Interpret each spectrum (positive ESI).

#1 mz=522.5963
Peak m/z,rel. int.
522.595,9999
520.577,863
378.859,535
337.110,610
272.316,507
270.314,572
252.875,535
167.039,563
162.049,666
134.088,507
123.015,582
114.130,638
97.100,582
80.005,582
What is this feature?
Best ion formula, uncertain: C36H76N+. RT 10.1 min.

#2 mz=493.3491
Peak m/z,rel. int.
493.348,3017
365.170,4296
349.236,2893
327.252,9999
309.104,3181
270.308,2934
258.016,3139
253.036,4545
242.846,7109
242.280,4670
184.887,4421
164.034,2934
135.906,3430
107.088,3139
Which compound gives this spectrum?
Best ion formula, uncertain: C27H50NaO6+. RT 10.3 min.

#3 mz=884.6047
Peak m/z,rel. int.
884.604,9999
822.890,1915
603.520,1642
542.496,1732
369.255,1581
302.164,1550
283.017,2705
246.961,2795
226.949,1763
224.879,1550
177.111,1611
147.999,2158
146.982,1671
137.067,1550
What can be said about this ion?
The ion is C46H87NNaO13+. This ion alone may not settle the call. RT 10.4 min.

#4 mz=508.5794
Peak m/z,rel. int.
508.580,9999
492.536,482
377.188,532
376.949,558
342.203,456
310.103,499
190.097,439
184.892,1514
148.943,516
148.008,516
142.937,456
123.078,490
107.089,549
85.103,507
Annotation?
Best ion formula, uncertain: C35H74N+. This scan alone may not settle the call. RT 10.4 min.

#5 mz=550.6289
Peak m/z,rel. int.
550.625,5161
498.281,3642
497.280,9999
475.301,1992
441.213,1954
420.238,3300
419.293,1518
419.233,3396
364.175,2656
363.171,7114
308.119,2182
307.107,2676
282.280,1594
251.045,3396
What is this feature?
Best ion formula, uncertain: C38H80N+. Some main peaks are unassigned, so the spectrum may be mixed. RT 10.5 min.

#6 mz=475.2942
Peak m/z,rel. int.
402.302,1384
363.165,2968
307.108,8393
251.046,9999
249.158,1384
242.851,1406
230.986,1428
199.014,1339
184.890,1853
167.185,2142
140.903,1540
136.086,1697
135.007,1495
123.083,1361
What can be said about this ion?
Best ion formula, uncertain: C28H44O4P+. This scan alone may not settle the call. RT 10.5 min.

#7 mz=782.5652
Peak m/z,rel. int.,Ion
782.564,1043,C44H81NO8P+ precursor
724.498,871,
723.497,859,C41H72O8P+ (C3H9N lost)
599.496,1178,
577.506,785,
514.213,785,
467.557,748,
387.235,748,
342.862,736,
272.950,798,
184.073,9999,
162.049,748,
146.980,1362,
125.000,920,C2H6O4P+
Best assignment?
C44H81NO8P+; most likely C44H80NO8P as [M+H]+. No structure assigned. Likely class: Glycerophospholipids. RT 10.7 min.

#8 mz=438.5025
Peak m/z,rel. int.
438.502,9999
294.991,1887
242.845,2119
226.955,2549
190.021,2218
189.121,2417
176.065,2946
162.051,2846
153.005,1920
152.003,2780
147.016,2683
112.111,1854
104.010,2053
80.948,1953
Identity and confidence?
Best ion formula, uncertain: C30H64N+. This scan alone may not settle the call. Some main peaks are unassigned, so the spectrum may be mixed. RT 10.8 min.

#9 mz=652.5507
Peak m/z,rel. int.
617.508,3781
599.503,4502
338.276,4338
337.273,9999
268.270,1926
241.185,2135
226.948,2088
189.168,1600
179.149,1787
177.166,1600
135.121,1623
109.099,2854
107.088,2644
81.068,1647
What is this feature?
Best ion formula, uncertain: C39H74NO6+. RT 10.9 min.

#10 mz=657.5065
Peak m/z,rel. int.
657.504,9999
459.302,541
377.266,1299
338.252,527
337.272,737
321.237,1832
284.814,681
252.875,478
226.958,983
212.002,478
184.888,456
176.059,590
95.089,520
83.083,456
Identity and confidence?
The ion is C39H70NaO6+. This ion alone may not settle the call. RT 10.9 min.

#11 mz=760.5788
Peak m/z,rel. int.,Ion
760.577,1193,C42H83NO8P+ precursor
734.434,799,
476.166,854,
372.830,840,
342.012,799,
301.309,881,C19H41O2+
241.220,908,
233.041,1016,C5H14O8P+
184.072,9999,
162.053,867,
142.073,799,
125.000,854,C2H6O4P+
117.090,799,C6H13O2+
83.065,881,
Identity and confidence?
Tentatively the lipid PC 34:1 (C42H82NO8P, [M+H]+). This scan alone may not settle the call. RT 11.1 min.

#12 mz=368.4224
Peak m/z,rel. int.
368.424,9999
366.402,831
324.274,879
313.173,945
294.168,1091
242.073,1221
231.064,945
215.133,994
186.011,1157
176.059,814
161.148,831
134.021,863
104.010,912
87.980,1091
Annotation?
Best ion formula, uncertain: C25H54N+. This scan alone may not settle the call. RT 11.1 min.

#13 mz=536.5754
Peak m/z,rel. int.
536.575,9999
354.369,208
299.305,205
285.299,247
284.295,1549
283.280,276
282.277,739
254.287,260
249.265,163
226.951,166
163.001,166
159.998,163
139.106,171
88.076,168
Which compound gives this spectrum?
Best ion formula, uncertain: C36H74NO+. RT 11.1 min.

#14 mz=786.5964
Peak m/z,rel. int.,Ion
786.603,1505,
784.600,1161,
784.559,918,
725.512,867,
578.513,931,C36H68NO4+
577.524,1110,
458.884,842,
322.056,829,
199.026,944,
185.072,1020,
184.110,1059,C6H19NO3P+
184.074,9999,
124.088,1416,
106.061,931,
Best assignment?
Best ion formula, uncertain: C44H85NO8P+. RT 11.2 min.

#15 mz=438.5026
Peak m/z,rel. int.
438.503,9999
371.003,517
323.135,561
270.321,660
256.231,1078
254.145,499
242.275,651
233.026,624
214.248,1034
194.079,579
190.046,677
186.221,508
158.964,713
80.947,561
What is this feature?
Best ion formula, uncertain: C30H64N+. This scan alone may not settle the call. RT 11.4 min.

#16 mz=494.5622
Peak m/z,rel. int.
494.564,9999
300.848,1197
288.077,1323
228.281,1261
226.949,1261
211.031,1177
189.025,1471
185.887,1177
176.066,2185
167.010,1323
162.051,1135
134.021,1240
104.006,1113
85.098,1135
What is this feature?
Best ion formula, uncertain: C34H72N+. This scan alone may not settle the call. Some main peaks are unassigned, so the spectrum may be mixed. RT 11.4 min.

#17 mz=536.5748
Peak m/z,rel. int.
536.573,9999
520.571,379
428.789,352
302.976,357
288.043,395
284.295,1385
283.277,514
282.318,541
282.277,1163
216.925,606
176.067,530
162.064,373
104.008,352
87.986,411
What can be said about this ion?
Best ion formula, uncertain: C36H74NO+. This scan alone may not settle the call. RT 11.6 min.

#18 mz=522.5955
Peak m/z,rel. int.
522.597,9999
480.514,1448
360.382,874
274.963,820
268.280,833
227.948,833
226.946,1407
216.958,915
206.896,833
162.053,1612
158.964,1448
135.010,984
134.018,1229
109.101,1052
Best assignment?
Best ion formula, uncertain: C36H76N+. RT 11.7 min.

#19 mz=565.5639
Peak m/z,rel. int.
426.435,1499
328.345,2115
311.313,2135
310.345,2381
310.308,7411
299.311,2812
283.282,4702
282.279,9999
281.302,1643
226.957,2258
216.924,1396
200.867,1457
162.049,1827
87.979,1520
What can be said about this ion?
Best ion formula, uncertain: C36H73N2O2+. The call may need more than this one scan. Some main peaks are unassigned, so the spectrum may be mixed. RT 11.9 min.

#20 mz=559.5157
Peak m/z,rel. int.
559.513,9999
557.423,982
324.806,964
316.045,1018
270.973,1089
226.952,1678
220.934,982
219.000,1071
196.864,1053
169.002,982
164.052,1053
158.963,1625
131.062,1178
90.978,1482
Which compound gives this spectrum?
Best ion formula, uncertain: C34H68N2NaO2+. This ion alone may not settle the call. RT 11.9 min.

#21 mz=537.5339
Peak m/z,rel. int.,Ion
492.547,1503,
401.021,689,
310.307,1106,
300.316,939,
299.303,1764,
287.171,699,
283.281,1931,
282.278,9999,C18H36NO+
281.294,1566,C18H37N2+
176.067,992,
135.001,710,
109.099,679,
87.983,679,
56.970,637,
Identity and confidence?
C34H69N2O2+; most likely C34H68N2O2 as [M+H]+. No structure assigned. Likely class: Fatty Acyls. RT 12.1 min.
Candidates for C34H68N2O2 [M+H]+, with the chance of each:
  N-[2-(hexadecanoylamino)ethyl]hexadecanamide, CCCCCCCCCCCCCCCC(=O)NCCNC(=O)CCCCCCCCCCCCCCC 0.29
  2-hexyl-N-[2-(2-hexyldecanoylamino)ethyl]decanamide, CCCCCCCCC(CCCCCC)C(=O)NCCNC(=O)C(CCCCCC)CCCCCCCC 0.05
  other 0.66

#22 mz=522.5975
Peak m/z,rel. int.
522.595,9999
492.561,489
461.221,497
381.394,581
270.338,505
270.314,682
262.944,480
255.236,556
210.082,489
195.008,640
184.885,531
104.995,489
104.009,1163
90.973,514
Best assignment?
Best ion formula, uncertain: C36H76N+. RT 12.2 min.

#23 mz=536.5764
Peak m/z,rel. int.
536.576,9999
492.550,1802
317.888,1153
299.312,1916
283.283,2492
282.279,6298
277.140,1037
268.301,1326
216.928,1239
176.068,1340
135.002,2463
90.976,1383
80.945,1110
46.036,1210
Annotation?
Best ion formula, uncertain: C36H74NO+. RT 12.3 min.

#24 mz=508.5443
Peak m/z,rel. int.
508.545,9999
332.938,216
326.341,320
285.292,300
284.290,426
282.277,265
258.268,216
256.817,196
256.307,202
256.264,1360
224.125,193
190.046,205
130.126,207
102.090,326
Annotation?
Best ion formula, uncertain: C34H70NO+. RT 12.4 min.

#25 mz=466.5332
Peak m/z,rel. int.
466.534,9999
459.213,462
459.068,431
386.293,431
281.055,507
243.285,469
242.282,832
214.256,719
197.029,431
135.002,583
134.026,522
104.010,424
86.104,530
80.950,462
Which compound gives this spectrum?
Best ion formula, uncertain: C32H68N+. RT 12.4 min.

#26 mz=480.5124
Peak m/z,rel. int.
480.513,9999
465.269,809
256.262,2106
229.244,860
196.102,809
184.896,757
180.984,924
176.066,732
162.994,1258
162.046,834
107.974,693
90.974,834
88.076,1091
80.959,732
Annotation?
Best ion formula, uncertain: C32H66NO+. RT 12.4 min.

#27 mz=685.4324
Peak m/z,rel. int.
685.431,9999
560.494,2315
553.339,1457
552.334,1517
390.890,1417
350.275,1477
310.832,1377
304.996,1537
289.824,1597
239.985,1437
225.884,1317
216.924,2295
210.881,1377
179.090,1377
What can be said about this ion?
The ion is C42H63NaO4P+. This ion alone may not settle the call. Some main peaks are unassigned, so the spectrum may be mixed. RT 12.5 min.

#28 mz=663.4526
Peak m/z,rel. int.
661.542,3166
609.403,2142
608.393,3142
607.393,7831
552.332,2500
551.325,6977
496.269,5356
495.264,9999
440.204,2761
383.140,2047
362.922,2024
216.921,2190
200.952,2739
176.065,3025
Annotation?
Tentatively Tris(2,4-di-tert-butylphenyl)phosphate, CC(C)(C)c1ccc(OP(=O)(Oc2ccc(C(C)(C)C)cc2C(C)(C)C)Oc2ccc(C(C)(C)C)cc2C(C)(C)C)c(C(C)(C)C)c1 (C42H63O4P, [M+H]+). Some main peaks are unassigned, so the spectrum may be mixed. RT 12.6 min.

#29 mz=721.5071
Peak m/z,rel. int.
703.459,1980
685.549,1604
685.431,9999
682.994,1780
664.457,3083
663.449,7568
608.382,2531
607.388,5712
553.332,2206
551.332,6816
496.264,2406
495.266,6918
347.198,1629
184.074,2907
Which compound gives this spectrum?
Best ion formula, uncertain: C44H70N2O4P+. This ion alone may not settle the call. RT 12.7 min.

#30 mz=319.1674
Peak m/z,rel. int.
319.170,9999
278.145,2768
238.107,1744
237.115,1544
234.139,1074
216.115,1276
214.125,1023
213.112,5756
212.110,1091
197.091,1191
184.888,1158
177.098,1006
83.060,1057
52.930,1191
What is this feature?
By mass alone: 83.060 C4H7N2+. RT 13.2 min.

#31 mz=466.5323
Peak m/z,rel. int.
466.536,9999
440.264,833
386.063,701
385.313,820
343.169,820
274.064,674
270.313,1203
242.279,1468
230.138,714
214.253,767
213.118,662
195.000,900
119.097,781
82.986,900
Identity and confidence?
Best ion formula, uncertain: C32H68N+. This scan alone may not settle the call. RT 13.3 min.

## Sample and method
Source: Homo sapiens
Acquired on: maXis
Material: sputum
Method: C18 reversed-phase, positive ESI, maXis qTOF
Study: Cross Sectional CF Sputum Samples
Repository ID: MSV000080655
